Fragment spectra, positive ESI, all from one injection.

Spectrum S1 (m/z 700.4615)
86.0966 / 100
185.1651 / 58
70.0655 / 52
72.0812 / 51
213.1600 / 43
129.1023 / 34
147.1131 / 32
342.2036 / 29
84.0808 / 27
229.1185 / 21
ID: Low-mass fragments fit 147.1131 C6H15N2O2+, 129.1023 C6H13N2O+, 86.0966 C5H12N+, 84.0808 C5H10N+, 72.0812 C4H10N+, 70.0655 C4H8N+. Often a marker: 86.0966 (leucine or isoleucine immonium), 84.0808 (lysine or pipecolate immonium), 70.0655 (proline immonium); isomers are possible. No formula scored well. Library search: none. Retention time: 156 s.

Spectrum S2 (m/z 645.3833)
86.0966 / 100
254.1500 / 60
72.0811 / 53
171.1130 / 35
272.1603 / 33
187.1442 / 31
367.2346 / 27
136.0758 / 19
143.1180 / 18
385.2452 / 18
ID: Likely formula C29H52N6O10 ([M+H]+, ion C29H53N6O10+). Retention time: 166 s.
Annotated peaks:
  272.1603 C12H22N3O4+
  254.1500 C12H20N3O3+
  187.1442 C9H19N2O2+
  171.1130 C8H15N2O2+
  143.1180 C7H15N2O+
  136.0758 C8H10NO+
  86.0966 C5H12N+
  72.0811 C4H10N+

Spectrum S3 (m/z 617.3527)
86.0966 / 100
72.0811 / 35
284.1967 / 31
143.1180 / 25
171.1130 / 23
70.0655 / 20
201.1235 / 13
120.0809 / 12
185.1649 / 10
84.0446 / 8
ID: Tentative composition C27H49N6O10+. Retention time: 168 s.
Annotated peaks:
  284.1967 C14H26N3O3+
  201.1235 C9H17N2O3+
  185.1649 C10H21N2O+
  171.1130 C8H15N2O2+
  143.1180 C7H15N2O+
  120.0809 C8H10N+
  86.0966 C5H12N+
  84.0446 C4H6NO+
  72.0811 C4H10N+
  70.0655 C4H8N+

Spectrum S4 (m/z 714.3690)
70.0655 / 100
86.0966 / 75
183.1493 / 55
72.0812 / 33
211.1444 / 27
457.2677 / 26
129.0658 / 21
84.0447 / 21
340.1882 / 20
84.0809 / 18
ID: Likely formula C31H51N7O12 ([M+H]+, ion C31H52N7O12+). This scan alone may not settle the call. Retention time: 168 s.
Annotated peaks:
  211.1444 C11H19N2O2+
  183.1493 C10H19N2O+
  129.0658 C5H9N2O2+
  86.0966 C5H12N+
  84.0809 C5H10N+
  84.0447 C4H6NO+
  72.0812 C4H10N+
  70.0655 C4H8N+

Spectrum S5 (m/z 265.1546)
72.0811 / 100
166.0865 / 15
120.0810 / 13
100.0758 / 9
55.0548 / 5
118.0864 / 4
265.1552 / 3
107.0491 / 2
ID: [M+H]+ of C14H20N2O3; probably Valylphenylalanine, CC(C)C(N)C(=O)NC(Cc1ccccc1)C(=O)O or a near isomer. Class: Carboxylic acids and derivatives. Retention time: 168 s.
Annotated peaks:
  265.1552 C14H21N2O3+ precursor
  166.0865 C9H12NO2+
  120.0810 C8H10N+
  118.0864 C5H12NO2+
  100.0758 C5H10NO+
  72.0811 C4H10N+
  55.0548 C4H7+
Chance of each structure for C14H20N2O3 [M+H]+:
  0.76 Valylphenylalanine, CC(C)C(N)C(=O)NC(Cc1ccccc1)C(=O)O
  0.24 not listed

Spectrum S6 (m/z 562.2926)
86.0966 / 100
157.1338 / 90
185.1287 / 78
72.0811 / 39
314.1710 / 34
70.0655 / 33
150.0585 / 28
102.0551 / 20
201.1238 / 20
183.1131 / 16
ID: Tentative composition C24H44N5O8S+. Retention time: 173 s.
Annotated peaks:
  314.1710 C14H24N3O5+
  201.1238 C9H17N2O3+
  185.1287 C9H17N2O2+
  183.1131 C9H15N2O2+
  157.1338 C8H17N2O+
  150.0585 C5H12NO2S+
  102.0551 C4H8NO2+
  86.0966 C5H12N+
  72.0811 C4H10N+
  70.0655 C4H8N+

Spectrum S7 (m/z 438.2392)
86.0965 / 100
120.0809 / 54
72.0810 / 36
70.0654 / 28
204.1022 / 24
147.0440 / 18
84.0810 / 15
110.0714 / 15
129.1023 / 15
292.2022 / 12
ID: [M+H]+ of C25H31N3O4; best candidate, uncertain: Dicoumaroyl Spermidine, O=C(C=Cc1ccc(O)cc1)NCCCCNCCCNC(=O)C=Cc1ccc(O)cc1. Retention time: 181 s.
Annotated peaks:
  292.2022 C16H26N3O2+
  204.1022 C12H14NO2+
  147.0440 C9H7O2+
  129.1023 C6H13N2O+
  120.0809 C8H10N+
  110.0714 C5H8N3+
  86.0965 C5H12N+
  84.0810 C5H10N+
  72.0810 C4H10N+
  70.0654 C4H8N+
Chance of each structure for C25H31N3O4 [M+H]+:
  0.64 Dicoumaroyl Spermidine, O=C(C=Cc1ccc(O)cc1)NCCCCNCCCNC(=O)C=Cc1ccc(O)cc1
  0.05 O=C1CC(c2ccc(O)cc2)NCCCN(C(=O)C=Cc2ccc(O)cc2)CCCCN1
  0.03 NCCCNCCCCN(C(=O)C=Cc1ccc(O)cc1)C(=O)C=Cc1ccc(O)cc1
  0.28 not listed

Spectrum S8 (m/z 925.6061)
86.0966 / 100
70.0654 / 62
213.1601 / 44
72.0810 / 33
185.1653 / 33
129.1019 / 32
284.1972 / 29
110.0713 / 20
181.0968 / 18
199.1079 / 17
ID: [M+H]+ of C44H80N10O11; a weak lead is CCC(C)C(N)C(=O)NC(CC(C)C)C(=O)NC(C(=O)N1CCCC1C(=O)NC(CCCCN)C(=O)NC(C(=O)NC(CO)C(=O)NCC(=O)NC(CC(C)C)C(=O)O)C(C)C)C(C)C or something close to it. Retention time: 188 s.
Annotated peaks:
  284.1972 C14H26N3O3+
  213.1601 C11H21N2O2+
  199.1079 C9H15N2O3+
  185.1653 C10H21N2O+
  181.0968 C9H13N2O2+
  129.1019 C6H13N2O+
  110.0713 C5H8N3+
  86.0966 C5H12N+
  72.0810 C4H10N+
  70.0654 C4H8N+

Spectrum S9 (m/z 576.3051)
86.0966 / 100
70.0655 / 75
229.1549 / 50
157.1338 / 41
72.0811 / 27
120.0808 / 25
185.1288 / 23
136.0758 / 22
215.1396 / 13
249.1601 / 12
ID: Low-mass fragments fit 157.1338 C8H17N2O+, 136.0758 C8H10NO+, 120.0808 C8H10N+, 86.0966 C5H12N+, 72.0811 C4H10N+, 70.0655 C4H8N+. Often a marker: 136.0758 (tyrosine immonium), 120.0808 (phenylalanine immonium), 86.0966 (leucine or isoleucine immonium); isomers are possible. No formula scored well. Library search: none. Retention time: 191 s.

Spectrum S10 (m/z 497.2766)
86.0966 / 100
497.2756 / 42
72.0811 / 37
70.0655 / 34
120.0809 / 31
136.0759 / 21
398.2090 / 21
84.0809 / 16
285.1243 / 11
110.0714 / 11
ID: Low-mass fragments fit 136.0759 C8H10NO+, 120.0809 C8H10N+, 110.0714 C5H8N3+, 86.0966 C5H12N+, 84.0809 C5H10N+, 72.0811 C4H10N+, 70.0655 C4H8N+. Often a marker: 136.0759 (tyrosine immonium), 120.0809 (phenylalanine immonium), 86.0966 (leucine or isoleucine immonium); isomers are possible. No formula scored well. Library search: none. Retention time: 198 s.

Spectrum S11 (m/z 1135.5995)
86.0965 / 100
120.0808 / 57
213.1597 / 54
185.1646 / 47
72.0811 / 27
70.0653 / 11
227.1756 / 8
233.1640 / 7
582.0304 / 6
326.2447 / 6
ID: Low-mass fragments fit 120.0808 C8H10N+, 86.0965 C5H12N+, 72.0811 C4H10N+, 70.0653 C4H8N+. Often a marker: 120.0808 (phenylalanine immonium), 86.0965 (leucine or isoleucine immonium); isomers are possible. No formula scored well. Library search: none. Retention time: 213 s.

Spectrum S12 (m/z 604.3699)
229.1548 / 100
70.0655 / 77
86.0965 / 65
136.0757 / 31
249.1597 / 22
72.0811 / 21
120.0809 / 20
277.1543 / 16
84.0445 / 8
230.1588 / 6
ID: [M+H]+ of C31H49N5O7; a weak lead is CCC(C)C(NC(=O)C(N)Cc1ccc(O)cc1)C(=O)NC(C(=O)N1CCCC1C(=O)NC(CC(C)C)C(=O)O)C(C)C or something close to it. Class: Polypeptides. Retention time: 214 s.
Annotated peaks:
  277.1543 C15H21N2O3+
  249.1597 C14H21N2O2+
  229.1548 C11H21N2O3+
  136.0757 C8H10NO+
  120.0809 C8H10N+
  86.0965 C5H12N+
  84.0445 C4H6NO+
  72.0811 C4H10N+
  70.0655 C4H8N+
Chance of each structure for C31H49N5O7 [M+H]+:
  0.10 CCC(C)C(NC(=O)C(N)Cc1ccc(O)cc1)C(=O)NC(C(=O)N1CCCC1C(=O)NC(CC(C)C)C(=O)O)C(C)C
  0.90 not listed

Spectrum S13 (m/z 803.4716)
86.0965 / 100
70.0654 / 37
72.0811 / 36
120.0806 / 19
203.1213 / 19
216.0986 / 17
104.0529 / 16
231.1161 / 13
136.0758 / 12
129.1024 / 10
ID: Low-mass fragments fit 136.0758 C8H10NO+, 129.1024 C6H13N2O+, 120.0806 C8H10N+, 86.0965 C5H12N+, 72.0811 C4H10N+, 70.0654 C4H8N+. Often a marker: 120.0806 (phenylalanine immonium), 86.0965 (leucine or isoleucine immonium), 70.0654 (proline immonium); isomers are possible. No formula scored well. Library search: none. Retention time: 218 s.

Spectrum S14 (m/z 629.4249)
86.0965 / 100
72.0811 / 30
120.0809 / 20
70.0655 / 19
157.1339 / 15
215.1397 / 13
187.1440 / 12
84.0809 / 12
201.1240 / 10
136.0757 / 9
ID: Likely formula C30H56N6O8 ([M+H]+, ion C30H57N6O8+). This scan alone may not settle the call. Retention time: 219 s.
Annotated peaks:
  215.1397 C10H19N2O3+
  201.1240 C9H17N2O3+
  187.1440 C9H19N2O2+
  157.1339 C8H17N2O+
  136.0757 C8H10NO+
  120.0809 C8H10N+
  86.0965 C5H12N+
  84.0809 C5H10N+
  72.0811 C4H10N+
  70.0655 C4H8N+

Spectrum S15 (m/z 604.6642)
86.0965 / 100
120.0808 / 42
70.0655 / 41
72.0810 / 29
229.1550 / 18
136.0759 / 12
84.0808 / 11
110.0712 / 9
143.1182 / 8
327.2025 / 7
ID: Low-mass fragments fit 143.1182 C7H15N2O+, 136.0759 C8H10NO+, 120.0808 C8H10N+, 110.0712 C5H8N3+, 86.0965 C5H12N+, 84.0808 C5H10N+, 72.0810 C4H10N+, 70.0655 C4H8N+. Often a marker: 120.0808 (phenylalanine immonium), 86.0965 (leucine or isoleucine immonium), 70.0655 (proline immonium); isomers are possible. No formula scored well. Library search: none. Retention time: 219 s.

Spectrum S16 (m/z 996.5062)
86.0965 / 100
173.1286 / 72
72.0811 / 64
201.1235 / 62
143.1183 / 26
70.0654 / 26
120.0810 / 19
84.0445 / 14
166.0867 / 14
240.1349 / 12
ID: Low-mass fragments fit 143.1183 C7H15N2O+, 120.0810 C8H10N+, 86.0965 C5H12N+, 84.0445 C4H6NO+, 72.0811 C4H10N+, 70.0654 C4H8N+. Often a marker: 120.0810 (phenylalanine immonium), 86.0965 (leucine or isoleucine immonium), 70.0654 (proline immonium); isomers are possible. No formula scored well. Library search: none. Retention time: 222 s.

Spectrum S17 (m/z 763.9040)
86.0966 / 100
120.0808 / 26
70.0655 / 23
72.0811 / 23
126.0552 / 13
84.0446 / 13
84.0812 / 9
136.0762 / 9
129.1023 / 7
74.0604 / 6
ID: Low-mass fragments fit 136.0762 C8H10NO+, 129.1023 C6H13N2O+, 126.0552 C6H8NO2+, 120.0808 C8H10N+, 86.0966 C5H12N+, 84.0812 C5H10N+, 84.0446 C4H6NO+, 74.0604 C3H8NO+, 72.0811 C4H10N+, 70.0655 C4H8N+. Often a marker: 120.0808 (phenylalanine immonium), 86.0966 (leucine or isoleucine immonium), 70.0655 (proline immonium); isomers are possible. No formula scored well. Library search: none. Retention time: 230 s.

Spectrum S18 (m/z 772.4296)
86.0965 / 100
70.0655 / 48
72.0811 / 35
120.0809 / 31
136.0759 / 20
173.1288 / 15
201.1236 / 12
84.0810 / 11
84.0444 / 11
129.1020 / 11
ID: Low-mass fragments fit 173.1288 C8H17N2O2+, 136.0759 C8H10NO+, 120.0809 C8H10N+, 86.0965 C5H12N+, 84.0810 C5H10N+, 84.0444 C4H6NO+, 72.0811 C4H10N+, 70.0655 C4H8N+. Often a marker: 136.0759 (tyrosine immonium), 120.0809 (phenylalanine immonium), 86.0965 (leucine or isoleucine immonium); isomers are possible. No formula scored well. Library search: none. Retention time: 234 s.

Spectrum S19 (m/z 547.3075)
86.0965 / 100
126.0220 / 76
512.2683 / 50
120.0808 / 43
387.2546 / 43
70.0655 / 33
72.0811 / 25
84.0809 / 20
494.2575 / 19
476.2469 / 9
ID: Likely formula C26H43NO8S ([M+NH4]+, ion C26H47N2O8S+). Retention time: 235 s.
Annotated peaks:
  512.2683 C26H42NO7S+
  494.2575 C26H40NO6S+
  476.2469 C26H38NO5S+
  387.2546 C24H35O4+
  126.0220 C2H8NO3S+
  120.0808 C8H10N+
  86.0965 C5H12N+
  84.0809 C5H10N+
  72.0811 C4H10N+
  70.0655 C4H8N+

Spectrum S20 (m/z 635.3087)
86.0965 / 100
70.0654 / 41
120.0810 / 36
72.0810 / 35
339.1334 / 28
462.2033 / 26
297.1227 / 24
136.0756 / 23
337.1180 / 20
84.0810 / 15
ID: Likely formula C34H42N4O8 ([M+H]+, ion C34H43N4O8+). Class: Tetrapyrroles and derivatives. This scan alone may not settle the call. Retention time: 237 s.
Annotated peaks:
  462.2033 C26H28N3O5+
  339.1334 C19H19N2O4+
  337.1180 C19H17N2O4+
  297.1227 C17H17N2O3+
  136.0756 C8H10NO+
  120.0810 C8H10N+
  86.0965 C5H12N+
  84.0810 C5H10N+
  72.0810 C4H10N+
  70.0654 C4H8N+
Chance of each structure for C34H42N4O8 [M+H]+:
  0.10 CCC1=C(C)C(Cc2[nH]c(C3c4[nH]c(CC5NC(=O)C(C)=C5CCO)c(C)c4C(=O)C3C(=O)OC)c(CCC(=O)O)c2C)NC1=O (in silico)
  0.90 not listed

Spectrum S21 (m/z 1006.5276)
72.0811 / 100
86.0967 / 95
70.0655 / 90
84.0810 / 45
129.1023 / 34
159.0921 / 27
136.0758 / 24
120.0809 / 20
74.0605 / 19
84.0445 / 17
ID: Low-mass fragments fit 159.0921 C10H11N2+, 136.0758 C8H10NO+, 120.0809 C8H10N+, 86.0967 C5H12N+, 84.0810 C5H10N+, 84.0445 C4H6NO+, 74.0605 C3H8NO+, 72.0811 C4H10N+, 70.0655 C4H8N+. Often a marker: 159.0921 (tryptophan immonium), 136.0758 (tyrosine immonium), 120.0809 (phenylalanine immonium); isomers are possible. No formula scored well. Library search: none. Retention time: 241 s.

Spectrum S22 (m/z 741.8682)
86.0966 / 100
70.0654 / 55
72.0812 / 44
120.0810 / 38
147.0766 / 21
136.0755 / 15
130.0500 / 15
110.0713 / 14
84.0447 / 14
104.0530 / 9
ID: Low-mass fragments fit 147.0766 C5H11N2O3+, 130.0500 C5H8NO3+, 120.0810 C8H10N+, 110.0713 C5H8N3+, 86.0966 C5H12N+, 84.0447 C4H6NO+, 72.0812 C4H10N+, 70.0654 C4H8N+. Often a marker: 120.0810 (phenylalanine immonium), 86.0966 (leucine or isoleucine immonium), 70.0654 (proline immonium); isomers are possible. No formula scored well. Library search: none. Retention time: 244 s.

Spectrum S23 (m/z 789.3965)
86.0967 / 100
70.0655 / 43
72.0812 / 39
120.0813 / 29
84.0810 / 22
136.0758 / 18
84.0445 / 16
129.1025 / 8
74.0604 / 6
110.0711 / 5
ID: Low-mass fragments fit 136.0758 C8H10NO+, 129.1025 C6H13N2O+, 120.0813 C8H10N+, 110.0711 C5H8N3+, 86.0967 C5H12N+, 84.0810 C5H10N+, 84.0445 C4H6NO+, 74.0604 C3H8NO+, 72.0812 C4H10N+, 70.0655 C4H8N+. Often a marker: 136.0758 (tyrosine immonium), 120.0813 (phenylalanine immonium), 86.0967 (leucine or isoleucine immonium); isomers are possible. No formula scored well. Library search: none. Retention time: 246 s.

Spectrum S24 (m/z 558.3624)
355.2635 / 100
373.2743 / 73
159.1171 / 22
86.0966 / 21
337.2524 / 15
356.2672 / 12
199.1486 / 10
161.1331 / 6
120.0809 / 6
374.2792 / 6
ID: The ion is C29H52NO9+. Much of the strong signal is not assigned to this ion. Retention time: 257 s.

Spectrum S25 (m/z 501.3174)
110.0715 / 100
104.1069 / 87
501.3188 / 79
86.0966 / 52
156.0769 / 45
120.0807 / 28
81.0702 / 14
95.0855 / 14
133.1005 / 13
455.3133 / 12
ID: Neutral losses: CH2O2 to 455.3133. Low-mass fragments fit 156.0769 C6H10N3O2+, 133.1005 C10H13+, 120.0807 C8H10N+, 104.1069 C5H14NO+, 95.0855 C7H11+, 86.0966 C5H12N+, 81.0702 C6H9+. Often a marker: 120.0807 (phenylalanine immonium), 104.1069 (choline); isomers are possible. Candidate ion formulas, none certain: C26H41N6O4+ (score 0.08, explains 97%). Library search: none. Retention time: 258 s.

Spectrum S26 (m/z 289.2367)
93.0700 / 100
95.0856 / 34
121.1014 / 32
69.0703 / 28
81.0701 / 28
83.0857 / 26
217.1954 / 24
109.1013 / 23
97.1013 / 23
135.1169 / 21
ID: Likely formula C16H32O4 ([M+H]+, ion C16H33O4+). Class: Fatty Acyls. Retention time: 271 s.
Annotated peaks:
  217.1954 C16H25+
  135.1169 C10H15+
  121.1014 C9H13+
  109.1013 C8H13+
  97.1013 C7H13+
  95.0856 C7H11+
  93.0700 C7H9+
  83.0857 C6H11+
  81.0701 C6H9+
  69.0703 C5H9+
Chance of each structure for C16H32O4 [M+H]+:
  0.13 10,16-dihydroxyhexadecanoic acid, O=C(O)CCCCCCCCC(O)CCCCCCO
  0.05 9,16-dihydroxy-palmitic acid, O=C(O)CCCCCCCC(O)CCCCCCCO
  0.03 11,16-dihydroxyhexadecanoic acid, O=C(O)CCCCCCCCCC(O)CCCCCO
  0.79 not listed

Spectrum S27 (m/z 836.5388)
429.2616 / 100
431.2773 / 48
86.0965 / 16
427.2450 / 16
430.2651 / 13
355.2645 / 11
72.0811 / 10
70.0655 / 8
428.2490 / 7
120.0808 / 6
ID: Low-mass fragments fit 120.0808 C8H10N+, 86.0965 C5H12N+, 72.0811 C4H10N+, 70.0655 C4H8N+. Often a marker: 86.0965 (leucine or isoleucine immonium); isomers are possible. No formula scored well. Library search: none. Retention time: 273 s.

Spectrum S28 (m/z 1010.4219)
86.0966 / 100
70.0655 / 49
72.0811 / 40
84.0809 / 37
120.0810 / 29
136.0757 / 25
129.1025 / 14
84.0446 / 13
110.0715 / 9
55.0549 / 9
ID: Low-mass fragments fit 129.1025 C6H13N2O+, 120.0810 C8H10N+, 86.0966 C5H12N+, 84.0809 C5H10N+, 84.0446 C4H6NO+, 72.0811 C4H10N+, 70.0655 C4H8N+, 55.0549 C4H7+. Often a marker: 120.0810 (phenylalanine immonium), 86.0966 (leucine or isoleucine immonium), 84.0809 (lysine or pipecolate immonium); isomers are possible. No formula scored well. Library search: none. Retention time: 278 s.

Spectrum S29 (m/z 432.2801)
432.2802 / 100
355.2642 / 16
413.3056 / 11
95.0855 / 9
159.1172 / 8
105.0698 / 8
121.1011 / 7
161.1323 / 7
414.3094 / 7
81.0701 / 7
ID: Likely formula C24H40O5 ([M+Na]+, ion C24H40NaO5+). Class: Steroids and steroid derivatives. What was isolated is the M+1 isotope of that ion. Retention time: 285 s.

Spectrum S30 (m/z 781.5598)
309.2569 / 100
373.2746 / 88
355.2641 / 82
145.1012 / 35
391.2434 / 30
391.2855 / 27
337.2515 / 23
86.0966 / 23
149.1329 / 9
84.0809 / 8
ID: Low-mass fragments fit 149.1329 C11H17+, 145.1012 C11H13+, 86.0966 C5H12N+, 84.0809 C5H10N+. Often a marker: 86.0966 (leucine or isoleucine immonium); isomers are possible. No formula scored well. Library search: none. Retention time: 325 s.

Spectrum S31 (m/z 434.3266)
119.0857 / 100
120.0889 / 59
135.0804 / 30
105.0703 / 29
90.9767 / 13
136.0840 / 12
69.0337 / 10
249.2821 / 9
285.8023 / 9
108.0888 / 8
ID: Tentative composition C26H44NO4+. Another ion of the same compound would help confirm this. Retention time: 329 s.
Annotated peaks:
  135.0804 C9H11O+
  119.0857 C9H11+
  105.0703 C8H9+
  69.0337 C4H5O+

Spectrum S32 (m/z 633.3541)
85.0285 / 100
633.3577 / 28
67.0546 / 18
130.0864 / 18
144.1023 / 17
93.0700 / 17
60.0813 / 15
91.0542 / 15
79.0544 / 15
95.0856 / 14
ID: Low-mass fragments fit 144.1023 C7H14NO2+, 130.0864 C6H12NO2+, 95.0856 C7H11+, 93.0700 C7H9+, 91.0542 C7H7+, 85.0285 C4H5O2+, 79.0544 C6H7+, 67.0546 C5H7+, 60.0813 C3H10N+. Often a marker: 85.0285 (the acylcarnitine marker); isomers are possible. No formula scored well. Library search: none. Retention time: 338 s.

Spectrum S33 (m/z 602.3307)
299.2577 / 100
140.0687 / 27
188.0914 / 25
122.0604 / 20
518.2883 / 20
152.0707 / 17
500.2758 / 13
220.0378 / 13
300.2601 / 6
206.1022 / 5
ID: Low-mass fragments fit 122.0604 C7H8NO+. Candidate ion formulas, none certain: C31H49NNaO9+ (score 0.40, explains 91%). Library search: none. Retention time: 340 s.

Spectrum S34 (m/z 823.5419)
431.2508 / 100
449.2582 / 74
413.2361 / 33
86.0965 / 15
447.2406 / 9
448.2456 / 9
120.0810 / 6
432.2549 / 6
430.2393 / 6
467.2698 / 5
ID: Low-mass fragments fit 120.0810 C8H10N+, 86.0965 C5H12N+. Often a marker: 86.0965 (leucine or isoleucine immonium); isomers are possible. No formula scored well. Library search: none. Retention time: 344 s.
